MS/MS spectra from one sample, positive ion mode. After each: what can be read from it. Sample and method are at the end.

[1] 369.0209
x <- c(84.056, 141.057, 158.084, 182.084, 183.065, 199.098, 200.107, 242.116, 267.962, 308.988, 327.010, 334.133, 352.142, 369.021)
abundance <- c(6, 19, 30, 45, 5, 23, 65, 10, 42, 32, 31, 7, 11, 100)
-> Losses from the precursor: C2H2O to 327.010. By mass alone: 84.056 C3H6N3+. Observed at 279 s.

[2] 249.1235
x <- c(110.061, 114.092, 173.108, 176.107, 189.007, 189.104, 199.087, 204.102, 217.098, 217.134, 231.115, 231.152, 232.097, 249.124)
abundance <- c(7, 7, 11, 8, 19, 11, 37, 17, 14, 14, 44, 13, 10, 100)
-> Losses from the precursor: H2O to 231.115, CH4O to 217.098, CH3NO to 204.102, C2H4O2 to 189.104. Fragments: 232.097 C13H14NO3+, 231.115 C13H15N2O2+, 217.098 C12H13N2O2+, 204.102 C12H14NO2+, 199.087 C12H11N2O+, 173.108 C11H13N2+. Best ion formula, uncertain: C13H17N2O3+. Estimated probability 0.85. Observed at 259 s.

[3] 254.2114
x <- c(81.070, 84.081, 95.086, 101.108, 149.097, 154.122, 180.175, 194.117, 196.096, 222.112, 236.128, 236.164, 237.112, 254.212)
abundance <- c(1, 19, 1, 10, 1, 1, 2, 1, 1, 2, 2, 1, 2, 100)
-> Fragments: 180.175 C12H22N+, 154.122 C9H16NO+, 84.081 C5H10N+. Best ion formula, uncertain: C15H28NO2+. Estimated probability 0.74. Observed at 288 s.

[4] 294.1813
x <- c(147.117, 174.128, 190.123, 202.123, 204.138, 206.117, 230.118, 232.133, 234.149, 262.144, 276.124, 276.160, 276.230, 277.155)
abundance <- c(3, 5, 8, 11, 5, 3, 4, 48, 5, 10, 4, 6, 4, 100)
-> Losses from the precursor: NH3 to 277.155. Fragment formulas: 277.155 C15H21N2O3+, 232.133 C14H18NO2+. Best ion formula, uncertain: C15H24N3O3+. Estimated probability 0.72. Observed at 262 s.

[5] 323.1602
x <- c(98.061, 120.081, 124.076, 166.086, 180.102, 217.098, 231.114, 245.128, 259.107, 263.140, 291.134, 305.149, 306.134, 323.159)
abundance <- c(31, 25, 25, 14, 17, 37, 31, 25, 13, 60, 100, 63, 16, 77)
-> Losses from the precursor: NH3 to 306.134, CH4O to 291.134, C2H4O2 to 263.140, C8H13NO5 to 120.081. By mass alone: 124.076 C7H10NO+, 120.081 C8H10N+, 98.061 C5H8NO+. Commonly read as 120.081 (phenylalanine immonium), though other structures fit. Observed at 285 s.

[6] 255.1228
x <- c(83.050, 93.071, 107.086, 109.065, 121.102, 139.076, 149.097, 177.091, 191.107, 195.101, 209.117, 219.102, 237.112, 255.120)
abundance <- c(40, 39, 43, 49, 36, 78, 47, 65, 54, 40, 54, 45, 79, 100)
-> Losses from the precursor: 2 H2O to 219.102, CH2O2 to 209.117, CH2O2 + H2O to 191.107, C6H10O4 to 109.065. By mass alone: 149.097 C10H13O+, 139.076 C8H11O2+, 109.065 C7H9O+, 107.086 C8H11+, 83.050 C5H7O+. Observed at 284 s.

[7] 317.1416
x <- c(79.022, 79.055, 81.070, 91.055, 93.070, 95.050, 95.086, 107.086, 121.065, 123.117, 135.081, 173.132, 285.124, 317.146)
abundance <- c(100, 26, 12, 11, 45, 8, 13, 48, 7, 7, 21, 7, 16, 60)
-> Tentative formulas, best first: C15H25O5S+ 0.66. Top candidate: [M+H]+ of C15H24O5S. Under C15H25O5S+: peaks explained: 107.086 C8H11+, 93.070 C7H9+, 79.055 C6H7+, 79.022 C2H7OS+. Observed at 292 s.

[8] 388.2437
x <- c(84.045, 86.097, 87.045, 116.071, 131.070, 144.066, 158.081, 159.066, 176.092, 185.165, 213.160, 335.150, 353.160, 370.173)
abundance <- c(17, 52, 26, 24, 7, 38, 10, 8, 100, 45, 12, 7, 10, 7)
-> Losses from the precursor: C8H13NO5 to 185.165. By mass alone: 144.066 C6H10NO3+, 116.071 C5H10NO2+, 87.045 C4H7O2+, 86.097 C5H12N+, 84.045 C4H6NO+. Commonly read as 86.097 (leucine or isoleucine immonium), 84.045 (glutamate or glutamine fragment), though other structures fit. Tentative formulas, best first: C18H34N3O6+ 0.09. Observed at 259 s.

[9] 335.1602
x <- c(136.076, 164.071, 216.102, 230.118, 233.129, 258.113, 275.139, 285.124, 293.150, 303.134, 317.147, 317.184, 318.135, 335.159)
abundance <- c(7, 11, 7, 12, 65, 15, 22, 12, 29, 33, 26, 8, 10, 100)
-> Losses from the precursor: NH3 to 318.135, CH4O to 303.134, C2H2O to 293.150, C2H4O2 to 275.139. By mass alone: 136.076 C8H10NO+. Observed at 275 s.

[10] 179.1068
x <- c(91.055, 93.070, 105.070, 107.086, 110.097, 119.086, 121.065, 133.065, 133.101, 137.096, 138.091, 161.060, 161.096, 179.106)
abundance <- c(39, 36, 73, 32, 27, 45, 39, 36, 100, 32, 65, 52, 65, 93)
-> Losses from the precursor: H2O to 161.096, C2H2O to 137.096, C2H6O to 133.065, C2H4O2 to 119.086. Assigned ions: 161.096 C11H13O+, 119.086 C9H11+, 105.070 C8H9+, 91.055 C7H7+. Likely formula C11H14O2 ([M+H]+, ion C11H15O2+). Estimated probability 0.75. Observed at 274 s.
Ranked candidates: Loliolide, CC1(C)CC(O)CC2(C)OC(=O)C=C12 as [M+H-H2O]+ (0.19) | 4a,7-dimethyl-6,8a-dihydro-5H-chromen-2-one, CC1=CC2OC(=O)C=CC2(C)CC1 as [M+H]+ (0.04) | something else (0.77)

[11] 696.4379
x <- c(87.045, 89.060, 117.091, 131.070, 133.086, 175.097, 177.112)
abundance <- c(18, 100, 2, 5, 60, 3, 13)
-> Main product ions: 177.112 C8H17O4+, 89.060 C4H9O2+, 87.045 C4H7O2+. [M+NH4]+ of C30H62O16, probably HO-PEG15-OH, OCCOCCOCCOCCOCCOCCOCCOCCOCCOCCOCCOCCOCCOCCOCCO. Class: Organooxygen compounds. Estimated probability 0.89. Observed at 292 s.
Ranked candidates for C30H62O16 [M+NH4]+: HO-PEG15-OH, OCCOCCOCCOCCOCCOCCOCCOCCOCCOCCOCCOCCOCCOCCOCCO (0.89) | something else (0.11)

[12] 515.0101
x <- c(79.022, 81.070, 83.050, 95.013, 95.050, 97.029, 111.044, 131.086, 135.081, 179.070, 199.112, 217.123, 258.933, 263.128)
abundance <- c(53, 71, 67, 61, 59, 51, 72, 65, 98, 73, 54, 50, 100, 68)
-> By mass alone: 135.081 C9H11O+, 131.086 C10H11+, 111.044 C6H7O2+, 83.050 C5H7O+, 81.070 C6H9+. Observed at 290 s.

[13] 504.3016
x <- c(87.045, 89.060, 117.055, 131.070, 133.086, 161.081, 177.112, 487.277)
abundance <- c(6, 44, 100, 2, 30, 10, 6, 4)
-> Main product ions: 117.055 C5H9O3+, 89.060 C4H9O2+. [M+NH4]+ of C21H42O12, probably COC(=O)COCCOCCOCCOCCOCCOCCOCCOCCOCCO. Estimated probability 0.78. Observed at 284 s.
Ranked candidates for C21H42O12 [M+NH4]+: COC(=O)COCCOCCOCCOCCOCCOCCOCCOCCOCCO (0.78) | something else (0.22)

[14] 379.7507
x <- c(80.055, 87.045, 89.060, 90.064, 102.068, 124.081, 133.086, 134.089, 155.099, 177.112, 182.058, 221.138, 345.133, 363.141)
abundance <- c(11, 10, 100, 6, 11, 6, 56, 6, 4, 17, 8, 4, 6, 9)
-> By mass alone: 89.060 C4H9O2+, 87.045 C4H7O2+. Commonly read as 89.060 (polyethylene glycol unit), though other structures fit. Observed at 299 s.

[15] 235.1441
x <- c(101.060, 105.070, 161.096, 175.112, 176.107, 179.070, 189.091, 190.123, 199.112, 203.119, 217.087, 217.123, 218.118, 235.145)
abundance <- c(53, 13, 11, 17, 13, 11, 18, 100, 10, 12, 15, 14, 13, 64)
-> Losses from the precursor: NH3 to 218.118, CH4O to 203.119, CH3NO to 190.123. Fragment formulas: 218.118 C13H16NO2+, 190.123 C12H16NO+, 189.091 C12H13O2+, 175.112 C12H15O+, 105.070 C8H9+, 101.060 C5H9O2+. Likely formula C13H18N2O2 ([M+H]+, ion C13H19N2O2+). Estimated probability 0.82. Observed at 298 s.

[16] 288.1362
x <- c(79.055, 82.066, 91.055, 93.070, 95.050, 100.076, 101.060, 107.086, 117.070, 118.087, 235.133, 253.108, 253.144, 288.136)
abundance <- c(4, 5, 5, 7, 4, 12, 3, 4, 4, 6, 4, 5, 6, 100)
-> By mass alone: 118.087 C5H12NO2+, 100.076 C5H10NO+, 93.070 C7H9+, 91.055 C7H7+, 82.066 C5H8N+. Commonly read as 91.055 (benzyl or tropylium), though other structures fit. Observed at 274 s.

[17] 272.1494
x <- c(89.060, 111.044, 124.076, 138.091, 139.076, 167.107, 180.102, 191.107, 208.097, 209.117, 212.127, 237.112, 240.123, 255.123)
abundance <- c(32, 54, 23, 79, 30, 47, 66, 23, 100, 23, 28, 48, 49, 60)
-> Losses from the precursor: NH3 to 255.123, CH4O to 240.123, H2O + NH3 to 237.112. Peaks explained: 255.123 C13H19O5+, 237.112 C13H17O4+, 208.097 C11H14NO3+, 180.102 C10H14NO2+, 138.091 C8H12NO+, 111.044 C6H7O2+. Likely formula C13H21NO5 ([M+H]+, ion C13H22NO5+). Estimated probability 0.85. Observed at 287 s.

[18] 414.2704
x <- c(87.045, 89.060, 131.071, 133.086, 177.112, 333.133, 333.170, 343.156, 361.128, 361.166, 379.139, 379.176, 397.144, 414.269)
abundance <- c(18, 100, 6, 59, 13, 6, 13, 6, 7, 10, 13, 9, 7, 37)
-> Assigned ions: 177.112 C8H17O4+, 131.071 C6H11O3+, 89.060 C4H9O2+, 87.045 C4H7O2+. Likely formula C18H36O9 ([M+NH4]+, ion C18H40NO9+). Estimated probability 0.88. Observed at 274 s.
Ranked candidates: C=COCCOCCOCCOCCOCCOCCOCCOCCO as [M+NH4]+ (0.13) | NCCOCCOCCOCCOCCOCCOCCOCCOCCO as [M+H]+ (0.08) | something else (0.79)

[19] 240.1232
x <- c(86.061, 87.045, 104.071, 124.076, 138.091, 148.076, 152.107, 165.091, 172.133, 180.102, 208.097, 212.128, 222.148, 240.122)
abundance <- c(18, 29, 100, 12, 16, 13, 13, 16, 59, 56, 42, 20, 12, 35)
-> Losses from the precursor: CO to 212.128, CH4O to 208.097, C2H4O2 to 180.102, C2H5NO2 to 165.091. Fragment formulas: 208.097 C11H14NO3+, 180.102 C10H14NO2+, 104.071 C4H10NO2+, 87.045 C4H7O2+. Likely formula C12H17NO4 ([M+H]+, ion C12H18NO4+). Estimated probability 0.84. Observed at 286 s.

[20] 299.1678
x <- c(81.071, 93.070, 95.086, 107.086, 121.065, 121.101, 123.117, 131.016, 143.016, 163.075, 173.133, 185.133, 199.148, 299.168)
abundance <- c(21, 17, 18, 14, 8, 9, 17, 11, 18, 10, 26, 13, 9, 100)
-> Assigned ions: 173.133 C13H17+, 143.016 C6H7O2S+, 123.117 C9H15+, 95.086 C7H11+, 93.070 C7H9+, 81.071 C6H9+. Best ion formula, uncertain: C16H27O3S+. Estimated probability 0.75. Observed at 269 s.

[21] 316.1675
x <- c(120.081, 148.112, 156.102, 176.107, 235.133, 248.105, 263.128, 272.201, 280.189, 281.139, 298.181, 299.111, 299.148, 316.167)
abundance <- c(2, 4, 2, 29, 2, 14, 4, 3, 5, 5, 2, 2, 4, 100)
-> Losses from the precursor: C5H8 to 248.105. By mass alone: 156.102 C8H14NO2+, 148.112 C10H14N+, 120.081 C8H10N+. Observed at 261 s.

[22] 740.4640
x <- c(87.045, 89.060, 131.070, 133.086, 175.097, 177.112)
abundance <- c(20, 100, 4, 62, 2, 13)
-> Main product ions: 89.060 C4H9O2+, 87.045 C4H7O2+. [M+NH4]+ of C32H66O17, probably HO-PEG16-OH, OCCOCCOCCOCCOCCOCCOCCOCCOCCOCCOCCOCCOCCOCCOCCOCCO. Estimated probability 0.84. Observed at 298 s.
Ranked candidates for C32H66O17 [M+NH4]+: HO-PEG16-OH, OCCOCCOCCOCCOCCOCCOCCOCCOCCOCCOCCOCCOCCOCCOCCOCCO (0.84) | something else (0.16)

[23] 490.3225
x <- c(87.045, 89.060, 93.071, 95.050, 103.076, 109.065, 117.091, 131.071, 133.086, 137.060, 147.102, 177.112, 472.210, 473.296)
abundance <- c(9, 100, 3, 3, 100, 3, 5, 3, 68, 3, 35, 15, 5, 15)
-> Peaks explained: 177.112 C8H17O4+, 147.102 C7H15O3+, 103.076 C5H11O2+, 89.060 C4H9O2+. [M+NH4]+ of C21H44O11, probably COCCOCCOCCOCCOCCOCCOCCOCCOCCOCCO. Estimated probability 0.74. Observed at 278 s.
Ranked candidates for C21H44O11 [M+NH4]+: COCCOCCOCCOCCOCCOCCOCCOCCOCCOCCO (0.74) | something else (0.26)

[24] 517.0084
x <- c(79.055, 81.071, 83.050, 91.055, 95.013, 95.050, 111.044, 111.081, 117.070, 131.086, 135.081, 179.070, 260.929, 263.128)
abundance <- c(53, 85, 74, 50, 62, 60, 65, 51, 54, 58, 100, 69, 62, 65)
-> By mass alone: 135.081 C9H11O+, 111.044 C6H7O2+, 95.013 C5H3O2+, 83.050 C5H7O+, 81.071 C6H9+. Observed at 289 s.

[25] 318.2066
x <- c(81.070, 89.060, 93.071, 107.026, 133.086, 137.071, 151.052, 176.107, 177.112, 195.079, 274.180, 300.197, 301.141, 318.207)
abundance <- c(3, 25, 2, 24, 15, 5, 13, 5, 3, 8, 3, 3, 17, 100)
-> Losses from the precursor: H2O to 300.197. Best ion formula, uncertain: C19H28NO3+. This ion alone may not settle the call. Observed at 265 s.

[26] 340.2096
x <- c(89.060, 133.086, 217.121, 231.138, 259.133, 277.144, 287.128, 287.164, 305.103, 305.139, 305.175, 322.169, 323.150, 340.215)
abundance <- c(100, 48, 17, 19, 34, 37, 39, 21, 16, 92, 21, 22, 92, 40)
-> By mass alone: 89.060 C4H9O2+. Commonly read as 89.060 (polyethylene glycol unit), though other structures fit. Observed at 293 s.

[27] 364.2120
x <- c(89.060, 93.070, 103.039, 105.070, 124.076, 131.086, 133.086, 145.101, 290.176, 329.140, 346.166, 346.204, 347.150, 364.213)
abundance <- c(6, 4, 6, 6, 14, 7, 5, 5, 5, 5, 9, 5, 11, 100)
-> Peaks explained: 290.176 C17H24NO3+, 131.086 C10H11+, 124.076 C7H10NO+, 105.070 C8H9+, 103.039 C4H7O3+, 93.070 C7H9+. Best ion formula, uncertain: C20H30NO5+. Estimated probability 0.84. Observed at 299 s.

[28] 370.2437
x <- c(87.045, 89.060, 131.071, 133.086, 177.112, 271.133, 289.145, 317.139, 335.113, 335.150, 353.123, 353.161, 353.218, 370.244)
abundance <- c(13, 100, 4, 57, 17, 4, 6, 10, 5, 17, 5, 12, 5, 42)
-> Fragments: 177.112 C8H17O4+, 89.060 C4H9O2+. Likely formula C16H32O8 ([M+NH4]+, ion C16H36NO8+). Estimated probability 0.84. Observed at 257 s.
Ranked candidates: 1,4,7,10,13,16,19,22-octaoxacyclotetracosane, C1COCCOCCOCCOCCOCCOCCOCCO1 as [M+NH4]+ (0.35) | NCCOCCOCCOCCOCCOCCOCCOCCO as [M+H]+ (0.04) | something else (0.61)

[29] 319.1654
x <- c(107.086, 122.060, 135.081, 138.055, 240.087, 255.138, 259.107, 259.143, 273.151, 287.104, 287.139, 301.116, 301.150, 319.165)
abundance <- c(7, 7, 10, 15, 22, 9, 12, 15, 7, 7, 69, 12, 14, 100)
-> Losses from the precursor: CH4O to 287.139. Peaks explained: 138.055 C7H8NO2+, 135.081 C9H11O+, 122.060 C7H8NO+. Likely formula C17H22N2O4 ([M+H]+, ion C17H23N2O4+). Observed at 288 s.

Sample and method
Source given for the study: environmental samples
Instrument: Q Exactive
Sample: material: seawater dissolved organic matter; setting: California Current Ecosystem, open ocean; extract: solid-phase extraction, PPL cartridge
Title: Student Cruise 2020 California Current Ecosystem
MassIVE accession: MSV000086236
